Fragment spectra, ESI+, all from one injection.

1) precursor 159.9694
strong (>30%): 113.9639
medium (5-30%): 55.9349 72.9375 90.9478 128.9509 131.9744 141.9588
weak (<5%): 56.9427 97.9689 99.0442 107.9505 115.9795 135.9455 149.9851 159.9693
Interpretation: Likely inorganic or metal-containing ion. It comes off at 51 s.

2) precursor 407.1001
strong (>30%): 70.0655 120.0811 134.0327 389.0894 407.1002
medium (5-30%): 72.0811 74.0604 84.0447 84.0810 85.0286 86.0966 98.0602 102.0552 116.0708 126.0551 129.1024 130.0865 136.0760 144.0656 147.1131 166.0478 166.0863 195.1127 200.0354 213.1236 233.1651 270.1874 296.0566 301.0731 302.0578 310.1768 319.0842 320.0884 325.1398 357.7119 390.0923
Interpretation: Losses from the precursor: H2O to 389.0894. Small ions: 147.1131 C6H15N2O2+, 144.0656 C6H10NO3+, 136.0760 C8H10NO+, 130.0865 C6H12NO2+, 129.1024 C6H13N2O+, 126.0551 C6H8NO2+, 120.0811 C8H10N+, 116.0708 C5H10NO2+, 102.0552 C4H8NO2+, 98.0602 C5H8NO+, 86.0966 C5H12N+, 85.0286 C4H5O2+, 84.0810 C5H10N+, 84.0447 C4H6NO+, 74.0604 C3H8NO+, 72.0811 C4H10N+, 70.0655 C4H8N+. Possible markers: 136.0760 (tyrosine immonium), 120.0811 (phenylalanine immonium), 86.0966 (leucine or isoleucine immonium). Ranked ion formulas (unconfirmed): C19H20ClN2O6+ 0.14. It comes off at 52 s.

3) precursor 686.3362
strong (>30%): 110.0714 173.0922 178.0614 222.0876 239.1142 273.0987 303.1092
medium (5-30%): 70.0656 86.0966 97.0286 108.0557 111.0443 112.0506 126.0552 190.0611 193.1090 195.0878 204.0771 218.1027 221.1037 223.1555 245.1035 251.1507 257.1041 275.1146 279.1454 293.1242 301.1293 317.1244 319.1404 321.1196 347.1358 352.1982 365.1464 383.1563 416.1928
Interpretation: Small ions: 173.0922 C7H13N2O3+, 126.0552 C6H8NO2+, 112.0506 C4H6N3O+, 111.0443 C6H7O2+, 110.0714 C5H8N3+, 108.0557 C5H6N3+, 97.0286 C5H5O2+, 86.0966 C5H12N+, 70.0656 C4H8N+. Possible markers: 110.0714 (histidine immonium), 70.0656 (proline immonium). It comes off at 51 s.

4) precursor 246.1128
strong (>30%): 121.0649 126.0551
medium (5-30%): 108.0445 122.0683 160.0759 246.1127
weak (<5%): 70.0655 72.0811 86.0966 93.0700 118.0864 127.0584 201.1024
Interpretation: Tentative composition C14H16NO3+. It comes off at 52 s.
Assigned peaks: 108.0445 C6H6NO+; 121.0649 C8H9O+; 126.0551 C6H8NO2+; 160.0759 C10H10NO+ (loss of C4H6O2); 246.1127 C14H16NO3+ (precursor)

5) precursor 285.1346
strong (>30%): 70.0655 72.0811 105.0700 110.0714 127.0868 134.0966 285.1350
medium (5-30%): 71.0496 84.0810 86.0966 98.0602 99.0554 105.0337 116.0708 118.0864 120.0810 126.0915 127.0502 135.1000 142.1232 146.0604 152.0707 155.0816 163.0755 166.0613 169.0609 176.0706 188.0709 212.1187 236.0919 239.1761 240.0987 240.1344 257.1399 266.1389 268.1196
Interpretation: Ion C15H17N4O2+, likely [M+H]+ of C15H16N4O2; structure open. It comes off at 54 s.
Structure candidates, most likely first: CYCLO(-HIS-PHE), O=C1NC(Cc2cnc[nH]2)C(=O)NC1Cc1ccccc1 as [M+H]+ 45%; Phe-his, NC(Cc1ccccc1)C(=O)NC(Cc1cnc[nH]1)C(=O)O as [M+H-H2O]+ 7%; not listed 48%
Assigned peaks: 70.0655 C4H8N+; 71.0496 C4H7O+; 72.0811 C4H10N+; 84.0810 C5H10N+; 86.0966 C5H12N+; 98.0602 C5H8NO+; 99.0554 C4H7N2O+; 105.0337 C7H5O+; 105.0700 C8H9+; 110.0714 C5H8N3+; 116.0708 C5H10NO2+; 118.0864 C5H12NO2+; 120.0810 C8H10N+; 126.0915 C7H12NO+; 127.0502 C5H7N2O2+; 127.0868 C6H11N2O+; 134.0966 C9H12N+; 146.0604 C9H8NO+; 152.0707 C8H10NO2+; 155.0816 C7H11N2O2+; 163.0755 C10H11O2+; 166.0613 C7H8N3O2+; 176.0706 C10H10NO2+; 188.0709 C11H10NO2+ (loss of C4H7N3); 212.1187 C13H14N3+ (loss of C2H3NO2); 257.1399 C14H17N4O+ (loss of CO); 285.1350 C15H17N4O2+ (precursor)

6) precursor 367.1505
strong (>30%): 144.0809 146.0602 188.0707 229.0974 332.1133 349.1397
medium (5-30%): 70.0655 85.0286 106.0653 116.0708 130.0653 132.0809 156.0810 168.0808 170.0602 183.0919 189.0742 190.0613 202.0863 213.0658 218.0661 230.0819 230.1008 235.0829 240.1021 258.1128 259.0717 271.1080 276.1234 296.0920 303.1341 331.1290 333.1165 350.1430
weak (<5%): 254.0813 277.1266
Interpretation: Tentatively 1-beta-D-Glucopyranosyl-L-tryptophan, NC(Cc1cn(C2OC(CO)C(O)C(O)C2O)c2ccccc12)C(=O)O (C17H22N2O7, [M+H]+). Class: Nucleoside and nucleotide analogues. It comes off at 53 s.
Structure candidates for C17H22N2O7 [M+H]+, most likely first: 1-beta-D-Glucopyranosyl-L-tryptophan, NC(Cc1cn(C2OC(CO)C(O)C(O)C2O)c2ccccc12)C(=O)O 68%; Tryptophan 2-C-mannoside, NC(Cc1c(C2OC(CO)C(O)C(O)C2O)[nH]c2ccccc12)C(=O)O 9%; not listed 23%
Assigned peaks: 70.0655 C4H8N+; 85.0286 C4H5O2+; 106.0653 C7H8N+; 116.0708 C5H10NO2+; 130.0653 C9H8N+; 132.0809 C9H10N+; 144.0809 C10H10N+; 146.0602 C9H8NO+; 156.0810 C11H10N+; 168.0808 C12H10N+; 170.0602 C11H8NO+; 183.0919 C12H11N2+; 188.0707 C11H10NO2+; 202.0863 C12H12NO2+; 218.0661 C8H12NO6+; 229.0974 C13H13N2O2+; 230.0819 C13H12NO3+; 240.1021 C15H14NO2+; 254.0813 C15H12NO3+; 258.1128 C15H16NO3+; 271.1080 C15H15N2O3+ (loss of C2H8O4); 276.1234 C15H18NO4+ (loss of C2H5NO3); 296.0920 C17H14NO4+ (loss of H9NO3); 303.1341 C16H19N2O4+ (loss of CH2O2 + H2O); 331.1290 C17H19N2O5+ (loss of 2 H2O); 332.1133 C17H18NO6+ (loss of H2O + NH3); 349.1397 C17H21N2O6+ (loss of H2O)

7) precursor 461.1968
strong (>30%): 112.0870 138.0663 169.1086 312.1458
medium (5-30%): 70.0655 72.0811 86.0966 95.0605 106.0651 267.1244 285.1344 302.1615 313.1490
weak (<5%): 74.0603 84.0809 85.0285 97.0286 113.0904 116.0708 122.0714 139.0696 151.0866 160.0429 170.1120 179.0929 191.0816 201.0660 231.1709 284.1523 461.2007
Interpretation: Small ions: 169.1086 C7H13N4O+, 138.0663 C6H8N3O+, 112.0870 C5H10N3+, 106.0651 C7H8N+, 95.0605 C5H7N2+, 86.0966 C5H12N+, 72.0811 C4H10N+, 70.0655 C4H8N+. Ranked ion formulas (unconfirmed): C21H29N6O4S+ 0.38. It comes off at 54 s.

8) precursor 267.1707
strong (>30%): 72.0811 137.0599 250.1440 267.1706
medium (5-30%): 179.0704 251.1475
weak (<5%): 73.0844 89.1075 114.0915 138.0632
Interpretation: [M+H]+ of C14H22N2O3, probably COc1cc(CCC(=O)NCCCCN)ccc1O. Class: Phenols. It comes off at 53 s.
Structure candidates for C14H22N2O3 [M+H]+, most likely first: COc1cc(CCC(=O)NCCCCN)ccc1O 76%; not listed 24%
Assigned peaks: 72.0811 C4H10N+ (piece *CCCCN); 137.0599 C8H9O2+ (piece *Cc1ccc(O)c(OC)c1); 179.0704 C10H11O3+ (piece *C(=O)CCc1ccc(O)c(OC)c1); 250.1440 C14H20NO3+ (loss of NH3); 267.1706 C14H23N2O3+ (precursor)

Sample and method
Organism: Mus musculus
MS platform: Q Exactive
Study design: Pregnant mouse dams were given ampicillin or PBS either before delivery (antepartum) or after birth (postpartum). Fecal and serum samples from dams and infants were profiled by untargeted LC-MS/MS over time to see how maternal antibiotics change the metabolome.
Method: C18 positive mode DDA Q Exactive
Material: feces
Dataset: Maternal Infant Mouse Antibiotics
